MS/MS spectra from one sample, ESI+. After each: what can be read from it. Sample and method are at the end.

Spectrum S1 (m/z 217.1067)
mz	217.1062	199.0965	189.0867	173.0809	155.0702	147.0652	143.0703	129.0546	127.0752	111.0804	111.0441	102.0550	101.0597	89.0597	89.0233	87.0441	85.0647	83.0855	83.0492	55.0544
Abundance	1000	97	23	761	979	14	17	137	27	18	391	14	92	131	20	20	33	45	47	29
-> [M+H]+ of C10H16O5; a weak lead is Lactone G (AA-DEG), O=C1CCCCC(=O)OCCOCCO1 or something close to it. Retention time: 11.8 min.
Possible structures for C10H16O5 [M+H]+ (probability): Lactone G (AA-DEG), O=C1CCCCC(=O)OCCOCCO1: 47% | other: 53%
Fragment ions: 217.1062 = C10H17O5+ (precursor) | 199.0965 = C10H15O4+ (H2O lost) | 173.0809 = C8H13O4+ (C2H4O lost) | 155.0702 = C8H11O3+ (C2H6O2 lost) | 129.0546 = C6H9O3+ (C4H8O2 lost) | 111.0441 = C6H7O2+ | 101.0597 = C5H9O2+ | 89.0597 = C4H9O2+ | 83.0855 = C6H11+ | 83.0492 = C5H7O+

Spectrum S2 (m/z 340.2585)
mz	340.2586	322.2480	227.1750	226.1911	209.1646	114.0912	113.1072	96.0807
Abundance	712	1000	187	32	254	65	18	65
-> Likely O=C1CCCCCNC(=O)CCCCCNC(=O)CCCCCN1 (C18H33N3O3, [M+H]+). Class: Lactams. Retention time: 11.8 min.
Possible structures for C18H33N3O3 [M+H]+ (probability): O=C1CCCCCNC(=O)CCCCCNC(=O)CCCCCN1: 75% | other: 25%
Fragment ions: 340.2586 = C18H34N3O3+ (precursor) | 322.2480 = C18H32N3O2+ (H2O lost) | 227.1750 = C12H23N2O2+ | 209.1646 = C12H21N2O+ | 114.0912 = C6H12NO+ | 96.0807 = C6H10N+

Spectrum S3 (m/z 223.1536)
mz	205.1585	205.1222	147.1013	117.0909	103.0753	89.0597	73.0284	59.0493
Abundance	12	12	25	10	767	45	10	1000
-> [M+H]+ of C10H22O5; best candidate, uncertain: Tetraglyme, COCCOCCOCCOCCOC. Class: Organooxygen compounds. Retention time: 11.8 min.
Possible structures for C10H22O5 [M+H]+ (probability): Tetraglyme, COCCOCCOCCOCCOC: 64% | other: 36%
Fragment ions: 103.0753 = C5H11O2+ | 89.0597 = C4H9O2+ | 59.0493 = C3H7O+

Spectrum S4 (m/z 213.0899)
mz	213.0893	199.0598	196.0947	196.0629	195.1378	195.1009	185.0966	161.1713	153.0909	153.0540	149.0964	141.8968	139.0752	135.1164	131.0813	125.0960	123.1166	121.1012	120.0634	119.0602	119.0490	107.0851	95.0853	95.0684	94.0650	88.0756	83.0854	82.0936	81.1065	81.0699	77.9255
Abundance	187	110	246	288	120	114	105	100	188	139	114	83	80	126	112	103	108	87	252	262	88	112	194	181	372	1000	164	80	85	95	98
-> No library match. No formula scored well. Losses from the precursor: NH3 to 196.0629. By mass alone: 135.1164 C10H15+, 121.1012 C9H13+, 119.0602 C7H7N2+, 107.0851 C8H11+, 95.0853 C7H11+, 94.0650 C6H8N+, 88.0756 C4H10NO+, 83.0854 C6H11+, 81.0699 C6H9+. Retention time: 11.9 min.

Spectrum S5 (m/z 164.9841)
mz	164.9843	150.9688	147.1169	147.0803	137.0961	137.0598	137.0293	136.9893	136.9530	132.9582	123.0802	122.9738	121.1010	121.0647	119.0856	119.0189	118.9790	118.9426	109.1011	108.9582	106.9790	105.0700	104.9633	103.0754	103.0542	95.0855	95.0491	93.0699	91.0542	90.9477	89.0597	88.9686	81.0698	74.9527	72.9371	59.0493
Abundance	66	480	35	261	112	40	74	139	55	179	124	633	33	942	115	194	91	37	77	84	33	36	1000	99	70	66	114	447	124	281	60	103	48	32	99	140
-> Reads as iron adduct ion (FeC3H9O4+). Retention time: 11.9 min.

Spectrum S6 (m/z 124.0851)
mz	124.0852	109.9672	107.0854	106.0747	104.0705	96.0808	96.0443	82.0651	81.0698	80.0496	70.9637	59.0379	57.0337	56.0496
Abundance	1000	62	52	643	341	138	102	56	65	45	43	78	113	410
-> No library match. No formula scored well. Losses from the precursor: H2O to 106.0747. By mass alone: 96.0808 C6H10N+, 82.0651 C5H8N+, 81.0698 C6H9+, 56.0496 C3H6N+. Retention time: 11.9 min.

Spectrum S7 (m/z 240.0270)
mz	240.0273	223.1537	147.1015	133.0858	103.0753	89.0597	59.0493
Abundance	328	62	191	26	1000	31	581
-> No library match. Tentative formulas, best first: C6H11NO7P+, score 0.28. By mass alone: 59.0493 C3H7O+. Retention time: 11.9 min.

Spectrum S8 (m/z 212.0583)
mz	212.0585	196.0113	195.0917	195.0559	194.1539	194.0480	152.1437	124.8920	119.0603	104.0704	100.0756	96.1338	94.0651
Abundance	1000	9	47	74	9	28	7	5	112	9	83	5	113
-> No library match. Tentative formulas, best first: C9H11ClN3O+, score 0.48; C8H11N3O2P+, score 0.11. Losses from the precursor: H2O to 194.0480. By mass alone: 119.0603 C7H7N2+, 104.0704 C4H10NO2+, 94.0651 C6H8N+. Retention time: 11.9 min.

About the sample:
Acquired on: Q Exactive HF
Method: LC-HRMS Q Exactive HF, positive mode
Setting: river, Luxembourg monitoring
Material: river surface water
Extract: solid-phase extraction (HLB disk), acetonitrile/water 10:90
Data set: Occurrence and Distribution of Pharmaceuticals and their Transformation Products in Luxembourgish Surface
